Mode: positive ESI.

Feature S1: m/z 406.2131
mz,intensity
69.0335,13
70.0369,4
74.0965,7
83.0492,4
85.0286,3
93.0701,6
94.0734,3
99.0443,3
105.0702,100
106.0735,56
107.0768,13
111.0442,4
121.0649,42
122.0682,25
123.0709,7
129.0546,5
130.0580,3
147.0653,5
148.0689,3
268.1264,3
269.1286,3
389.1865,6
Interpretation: Ion formula probably C24H28N3O3+. Retention 376 s.

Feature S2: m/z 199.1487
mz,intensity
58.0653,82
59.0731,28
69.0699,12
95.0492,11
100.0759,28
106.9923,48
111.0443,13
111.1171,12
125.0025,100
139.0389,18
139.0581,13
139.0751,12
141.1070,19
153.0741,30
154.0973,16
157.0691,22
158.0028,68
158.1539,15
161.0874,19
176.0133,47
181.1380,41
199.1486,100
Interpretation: Losses from the precursor: H2O to 181.1380. Low-mass fragments fit 69.0699 C5H9+. Retention 150 s.

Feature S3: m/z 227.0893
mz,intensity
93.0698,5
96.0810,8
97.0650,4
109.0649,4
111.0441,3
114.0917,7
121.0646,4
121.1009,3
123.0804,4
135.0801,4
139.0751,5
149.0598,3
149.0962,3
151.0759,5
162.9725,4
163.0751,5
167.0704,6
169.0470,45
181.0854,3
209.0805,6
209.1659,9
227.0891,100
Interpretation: Ion formula probably C9H16NaO5+. Retention 169 s.

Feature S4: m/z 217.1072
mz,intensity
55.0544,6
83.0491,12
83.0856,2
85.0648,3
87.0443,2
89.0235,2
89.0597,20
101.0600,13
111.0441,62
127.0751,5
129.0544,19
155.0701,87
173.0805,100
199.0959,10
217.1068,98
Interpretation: Tentatively Lactone G (AA-DEG), O=C1CCCCC(=O)OCCOCCO1 or a related isomer (C10H16O5, [M+H]+). Retention 15 s.
Possible structures for C10H16O5 [M+H]+ (probability): Lactone G (AA-DEG), O=C1CCCCC(=O)OCCOCCO1 (0.31); other (0.69)

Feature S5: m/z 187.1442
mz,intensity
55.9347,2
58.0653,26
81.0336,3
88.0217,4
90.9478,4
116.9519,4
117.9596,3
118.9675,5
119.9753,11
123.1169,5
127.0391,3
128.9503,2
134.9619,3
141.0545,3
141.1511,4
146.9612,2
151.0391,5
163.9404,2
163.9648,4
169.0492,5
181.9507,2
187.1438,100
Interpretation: Ion formula probably C9H19N2O2+. This spectrum alone may not be enough to confirm it. Retention 139 s.

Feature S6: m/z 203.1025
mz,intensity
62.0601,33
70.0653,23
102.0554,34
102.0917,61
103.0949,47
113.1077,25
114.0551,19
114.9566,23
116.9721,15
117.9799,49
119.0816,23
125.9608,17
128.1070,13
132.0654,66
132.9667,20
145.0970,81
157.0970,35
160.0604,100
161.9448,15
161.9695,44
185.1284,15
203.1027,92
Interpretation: Losses from the precursor: CH2O2 to 157.0970. C8H15N2O4+; most likely C8H14N2O4 as [M+H]+. No structure assigned. Likely class: Carboxylic acids and derivatives. Retention 68 s.
Possible structures for C8H14N2O4 [M+H]+ (probability): 2-[4-(carboxymethyl)piperazin-1-yl]acetic acid, O=C(O)CN1CCN(CC(=O)O)CC1 (0.08); H-Ala-Hyp-OH, CC(N)C(=O)N1CC(O)CC1C(=O)O (0.07); other (0.85)

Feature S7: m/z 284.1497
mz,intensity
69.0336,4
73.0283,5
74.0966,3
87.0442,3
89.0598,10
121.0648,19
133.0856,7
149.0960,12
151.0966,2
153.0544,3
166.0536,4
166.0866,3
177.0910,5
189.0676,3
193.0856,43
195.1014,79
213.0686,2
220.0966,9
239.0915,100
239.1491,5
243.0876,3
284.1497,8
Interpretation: Losses from the precursor: C2H7N to 239.0915, C3H9NO2 to 193.0856. Ion formula probably C14H22NO5+. Retention 202 s.

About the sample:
Organism listed for the study: Cyanobacteria
Instrument: Q Exactive
Study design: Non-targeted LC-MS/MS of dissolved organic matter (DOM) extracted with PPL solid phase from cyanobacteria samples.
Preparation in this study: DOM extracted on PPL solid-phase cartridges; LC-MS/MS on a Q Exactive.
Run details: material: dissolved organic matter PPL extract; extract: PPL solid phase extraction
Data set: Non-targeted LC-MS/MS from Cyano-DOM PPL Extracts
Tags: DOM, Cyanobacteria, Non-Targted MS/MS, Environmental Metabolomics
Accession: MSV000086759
